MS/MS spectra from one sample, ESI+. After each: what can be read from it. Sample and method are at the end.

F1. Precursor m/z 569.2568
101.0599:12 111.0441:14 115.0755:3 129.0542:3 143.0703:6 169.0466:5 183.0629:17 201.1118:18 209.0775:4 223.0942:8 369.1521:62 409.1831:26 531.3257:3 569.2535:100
Low-mass fragments fit 143.0703 C7H11O3+, 111.0441 C6H7O2+, 101.0599 C5H9O2+. No formula scored well. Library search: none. Retention 10.0 min.

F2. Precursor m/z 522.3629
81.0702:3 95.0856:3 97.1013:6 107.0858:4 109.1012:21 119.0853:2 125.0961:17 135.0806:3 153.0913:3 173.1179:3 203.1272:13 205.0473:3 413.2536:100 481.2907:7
Low-mass fragments fit 125.0961 C8H13O+, 109.1012 C8H13+, 97.1013 C7H13+. No formula scored well. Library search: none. Retention 10.2 min.

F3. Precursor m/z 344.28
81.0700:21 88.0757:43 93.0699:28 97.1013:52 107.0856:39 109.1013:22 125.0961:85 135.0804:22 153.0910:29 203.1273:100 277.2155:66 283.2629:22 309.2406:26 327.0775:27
Low-mass fragments fit 135.0804 C9H11O+, 125.0961 C8H13O+, 109.1013 C8H13+, 107.0856 C8H11+, 97.1013 C7H13+, 93.0699 C7H9+, 88.0757 C4H10NO+, 81.0700 C6H9+. No formula scored well. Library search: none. Retention 10.2 min.

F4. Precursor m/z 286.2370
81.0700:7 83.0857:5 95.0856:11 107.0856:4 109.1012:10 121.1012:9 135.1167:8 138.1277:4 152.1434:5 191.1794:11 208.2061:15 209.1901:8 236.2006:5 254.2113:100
Low-mass fragments fit 152.1434 C10H18N+, 109.1012 C8H13+, 95.0856 C7H11+, 81.0700 C6H9+. No formula scored well. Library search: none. Retention 10.0 min.

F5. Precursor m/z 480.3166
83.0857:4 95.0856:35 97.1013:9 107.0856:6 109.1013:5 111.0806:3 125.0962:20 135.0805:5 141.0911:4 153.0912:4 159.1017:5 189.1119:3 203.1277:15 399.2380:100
Low-mass fragments fit 135.0805 C9H11O+, 125.0962 C8H13O+, 107.0856 C8H11+, 97.1013 C7H13+, 95.0856 C7H11+. No formula scored well. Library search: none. Retention 10.0 min.

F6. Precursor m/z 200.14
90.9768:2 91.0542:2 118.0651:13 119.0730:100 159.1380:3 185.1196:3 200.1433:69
No formula scored well. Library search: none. Retention 10.3 min.

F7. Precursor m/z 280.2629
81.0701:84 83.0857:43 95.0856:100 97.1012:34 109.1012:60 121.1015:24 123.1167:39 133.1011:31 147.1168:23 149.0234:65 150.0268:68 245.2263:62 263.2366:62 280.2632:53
Low-mass fragments fit 123.1167 C9H15+, 121.1015 C9H13+, 109.1012 C8H13+, 97.1012 C7H13+, 95.0856 C7H11+, 83.0857 C6H11+, 81.0701 C6H9+. No formula scored well. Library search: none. Retention 10.2 min.

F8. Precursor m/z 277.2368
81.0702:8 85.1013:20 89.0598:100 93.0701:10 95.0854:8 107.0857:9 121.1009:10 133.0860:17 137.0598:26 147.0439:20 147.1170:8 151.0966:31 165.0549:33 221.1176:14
Low-mass fragments fit 151.0966 C6H15O4+, 133.0860 C6H13O3+, 89.0598 C4H9O2+, 85.1013 C6H13+. Commonly read as 133.0860 (polyethylene glycol unit), 89.0598 (polyethylene glycol unit), though other structures fit. No formula scored well. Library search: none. Retention 10.0 min.

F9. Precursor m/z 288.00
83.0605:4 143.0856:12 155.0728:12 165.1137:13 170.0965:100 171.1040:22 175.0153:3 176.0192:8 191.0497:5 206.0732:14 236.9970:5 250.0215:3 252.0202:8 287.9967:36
No formula scored well. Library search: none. Retention 10.2 min.

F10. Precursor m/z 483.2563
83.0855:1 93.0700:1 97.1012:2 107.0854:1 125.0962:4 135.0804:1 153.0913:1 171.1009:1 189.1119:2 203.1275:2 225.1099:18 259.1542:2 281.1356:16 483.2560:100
Low-mass fragments fit 153.0913 C9H13O2+, 135.0804 C9H11O+, 125.0962 C8H13O+, 107.0854 C8H11+, 97.1012 C7H13+. No formula scored well. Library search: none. Retention 10.0 min.

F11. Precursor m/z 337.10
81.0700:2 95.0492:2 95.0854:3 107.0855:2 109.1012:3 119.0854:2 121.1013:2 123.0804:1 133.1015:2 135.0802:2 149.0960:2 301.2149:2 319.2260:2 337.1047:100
Low-mass fragments fit 135.0802 C9H11O+, 133.1015 C10H13+, 123.0804 C8H11O+, 121.1013 C9H13+, 119.0854 C9H11+, 109.1012 C8H13+, 107.0855 C8H11+, 95.0854 C7H11+, 95.0492 C6H7O+, 81.0700 C6H9+. No formula scored well. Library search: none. Retention 9.9 min.

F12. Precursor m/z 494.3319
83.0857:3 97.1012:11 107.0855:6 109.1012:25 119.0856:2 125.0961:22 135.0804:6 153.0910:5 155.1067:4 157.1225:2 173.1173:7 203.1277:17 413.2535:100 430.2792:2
Low-mass fragments fit 173.1173 C9H17O3+, 135.0804 C9H11O+, 125.0961 C8H13O+, 109.1012 C8H13+, 107.0855 C8H11+, 97.1012 C7H13+. No formula scored well. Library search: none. Retention 10.2 min.

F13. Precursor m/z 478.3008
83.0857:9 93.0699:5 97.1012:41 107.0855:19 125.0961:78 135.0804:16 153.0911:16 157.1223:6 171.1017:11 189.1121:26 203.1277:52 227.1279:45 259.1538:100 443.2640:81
Low-mass fragments fit 171.1017 C9H15O3+, 157.1223 C9H17O2+, 135.0804 C9H11O+, 125.0961 C8H13O+, 107.0855 C8H11+, 97.1012 C7H13+, 83.0857 C6H11+. No formula scored well. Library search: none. Retention 10.1 min.

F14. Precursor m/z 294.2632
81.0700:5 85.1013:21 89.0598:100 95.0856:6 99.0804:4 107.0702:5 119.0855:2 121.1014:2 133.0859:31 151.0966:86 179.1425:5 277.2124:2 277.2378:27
Low-mass fragments fit 151.0966 C6H15O4+, 107.0702 C4H11O3+, 89.0598 C4H9O2+, 85.1013 C6H13+. Commonly read as 89.0598 (polyethylene glycol unit), though other structures fit. No formula scored well. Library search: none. Retention 10.0 min.

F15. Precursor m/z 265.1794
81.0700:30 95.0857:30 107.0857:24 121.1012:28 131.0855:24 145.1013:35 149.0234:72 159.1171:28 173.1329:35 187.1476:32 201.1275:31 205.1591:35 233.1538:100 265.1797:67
Low-mass fragments fit 173.1329 C13H17+, 159.1171 C12H15+, 145.1013 C11H13+, 131.0855 C10H11+, 121.1012 C9H13+, 107.0857 C8H11+, 95.0857 C7H11+, 81.0700 C6H9+. No formula scored well. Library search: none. Retention 10.0 min.

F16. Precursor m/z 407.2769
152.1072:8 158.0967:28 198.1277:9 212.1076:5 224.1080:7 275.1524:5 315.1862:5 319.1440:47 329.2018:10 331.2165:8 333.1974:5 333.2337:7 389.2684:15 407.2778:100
Low-mass fragments fit 158.0967 C11H12N+, 152.1072 C9H14NO+. No formula scored well. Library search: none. Retention 9.9 min.

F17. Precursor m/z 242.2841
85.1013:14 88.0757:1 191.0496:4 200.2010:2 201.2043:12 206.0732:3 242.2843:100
Low-mass fragments fit 85.1013 C6H13+. No formula scored well. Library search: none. Retention 10.1 min.

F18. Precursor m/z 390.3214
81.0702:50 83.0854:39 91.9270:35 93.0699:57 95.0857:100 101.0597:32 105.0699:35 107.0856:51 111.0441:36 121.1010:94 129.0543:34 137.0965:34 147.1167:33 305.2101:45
Low-mass fragments fit 147.1167 C11H15+, 137.0965 C9H13O+, 121.1010 C9H13+, 111.0441 C6H7O2+, 107.0856 C8H11+, 105.0699 C8H9+, 101.0597 C5H9O2+, 95.0857 C7H11+, 93.0699 C7H9+, 83.0854 C6H11+, 81.0702 C6H9+. No formula scored well. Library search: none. Retention 10.1 min.

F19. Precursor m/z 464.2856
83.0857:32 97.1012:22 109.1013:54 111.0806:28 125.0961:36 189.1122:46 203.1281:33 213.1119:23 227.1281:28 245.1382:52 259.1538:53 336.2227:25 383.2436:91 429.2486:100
Low-mass fragments fit 125.0961 C8H13O+, 111.0806 C7H11O+, 109.1013 C8H13+, 97.1012 C7H13+, 83.0857 C6H11+. No formula scored well. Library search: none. Retention 9.9 min.

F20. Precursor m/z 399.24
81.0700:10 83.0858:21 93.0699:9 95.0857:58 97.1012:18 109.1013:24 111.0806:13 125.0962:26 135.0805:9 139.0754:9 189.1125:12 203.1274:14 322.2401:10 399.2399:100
Low-mass fragments fit 135.0805 C9H11O+, 125.0962 C8H13O+, 111.0806 C7H11O+, 109.1013 C8H13+, 97.1012 C7H13+, 95.0857 C7H11+, 93.0699 C7H9+, 83.0858 C6H11+, 81.0700 C6H9+. No formula scored well. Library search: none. Retention 10.0 min.

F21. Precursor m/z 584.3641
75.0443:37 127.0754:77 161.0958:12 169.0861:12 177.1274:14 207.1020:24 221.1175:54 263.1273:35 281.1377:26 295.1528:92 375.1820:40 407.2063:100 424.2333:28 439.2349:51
Low-mass fragments fit 127.0754 C7H11O2+, 75.0443 C3H7O2+. No formula scored well. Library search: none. Retention 10.1 min.

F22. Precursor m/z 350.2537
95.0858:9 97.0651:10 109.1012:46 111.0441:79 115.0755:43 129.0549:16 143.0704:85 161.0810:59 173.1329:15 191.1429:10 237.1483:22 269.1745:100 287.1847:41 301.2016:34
Low-mass fragments fit 161.0810 C7H13O4+, 143.0704 C7H11O3+, 129.0549 C6H9O3+, 115.0755 C6H11O2+, 111.0441 C6H7O2+, 109.1012 C8H13+, 97.0651 C6H9O+, 95.0858 C7H11+. No formula scored well. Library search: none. Retention 10.1 min.

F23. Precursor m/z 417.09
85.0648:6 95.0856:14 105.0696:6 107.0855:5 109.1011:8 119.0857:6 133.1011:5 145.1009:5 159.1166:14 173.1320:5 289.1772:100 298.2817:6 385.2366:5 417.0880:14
Low-mass fragments fit 159.1166 C12H15+, 119.0857 C9H11+, 109.1011 C8H13+, 105.0696 C8H9+, 95.0856 C7H11+, 85.0648 C5H9O+. No formula scored well. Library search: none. Retention 10.3 min.

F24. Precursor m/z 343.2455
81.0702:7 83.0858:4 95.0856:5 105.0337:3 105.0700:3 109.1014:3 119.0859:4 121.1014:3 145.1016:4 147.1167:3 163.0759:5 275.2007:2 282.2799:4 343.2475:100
Low-mass fragments fit 147.1167 C11H15+, 145.1016 C11H13+, 121.1014 C9H13+, 119.0859 C9H11+, 109.1014 C8H13+, 105.0700 C8H9+, 95.0856 C7H11+, 83.0858 C6H11+, 81.0702 C6H9+. No formula scored well. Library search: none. Retention 10.0 min.

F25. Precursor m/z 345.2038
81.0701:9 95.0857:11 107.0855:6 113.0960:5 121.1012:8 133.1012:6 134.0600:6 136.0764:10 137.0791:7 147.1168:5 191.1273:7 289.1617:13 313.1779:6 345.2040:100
Low-mass fragments fit 147.1168 C11H15+, 136.0764 C8H10NO+, 133.1012 C10H13+, 121.1012 C9H13+, 113.0960 C7H13O+, 107.0855 C8H11+, 95.0857 C7H11+, 81.0701 C6H9+. Commonly read as 136.0764 (tyrosine immonium), though other structures fit. No formula scored well. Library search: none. Retention 10.1 min.

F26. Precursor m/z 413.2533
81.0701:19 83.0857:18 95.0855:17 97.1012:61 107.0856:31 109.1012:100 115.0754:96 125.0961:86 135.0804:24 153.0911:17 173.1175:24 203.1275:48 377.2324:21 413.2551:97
Low-mass fragments fit 173.1175 C9H17O3+, 135.0804 C9H11O+, 125.0961 C8H13O+, 115.0754 C6H11O2+, 109.1012 C8H13+, 107.0856 C8H11+, 97.1012 C7H13+, 95.0855 C7H11+, 83.0857 C6H11+, 81.0701 C6H9+. No formula scored well. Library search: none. Retention 10.2 min.

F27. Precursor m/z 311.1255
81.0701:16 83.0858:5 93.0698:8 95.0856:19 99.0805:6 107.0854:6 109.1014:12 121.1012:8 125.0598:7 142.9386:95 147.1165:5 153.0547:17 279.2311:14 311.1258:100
Low-mass fragments fit 153.0547 C8H9O3+, 147.1165 C11H15+, 125.0598 C7H9O2+, 121.1012 C9H13+, 109.1014 C8H13+, 107.0854 C8H11+, 99.0805 C6H11O+, 95.0856 C7H11+, 93.0698 C7H9+, 83.0858 C6H11+, 81.0701 C6H9+. No formula scored well. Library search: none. Retention 10.1 min.

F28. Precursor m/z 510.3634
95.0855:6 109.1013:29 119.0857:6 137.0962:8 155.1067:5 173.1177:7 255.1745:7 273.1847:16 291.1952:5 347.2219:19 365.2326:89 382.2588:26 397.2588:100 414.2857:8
Low-mass fragments fit 173.1177 C9H17O3+, 137.0962 C9H13O+, 119.0857 C9H11+, 109.1013 C8H13+, 95.0855 C7H11+. No formula scored well. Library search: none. Retention 10.3 min.

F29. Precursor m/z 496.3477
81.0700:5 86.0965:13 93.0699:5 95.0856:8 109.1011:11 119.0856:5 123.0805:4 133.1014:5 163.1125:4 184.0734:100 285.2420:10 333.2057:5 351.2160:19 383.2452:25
Low-mass fragments fit 119.0856 C9H11+, 109.1011 C8H13+, 95.0856 C7H11+, 86.0965 C5H12N+. No formula scored well. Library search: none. Retention 10.1 min.

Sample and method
Source given for the study: environmental samples
Acquired on: Q Exactive
Preparation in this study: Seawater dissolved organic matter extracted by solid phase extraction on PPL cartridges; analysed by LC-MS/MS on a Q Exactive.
Sample: setting: coral reef; extract: PPL solid phase extraction; material: coral reef seawater dissolved organic matter
Study: Coral Reef DOM - HRAMP
Keywords: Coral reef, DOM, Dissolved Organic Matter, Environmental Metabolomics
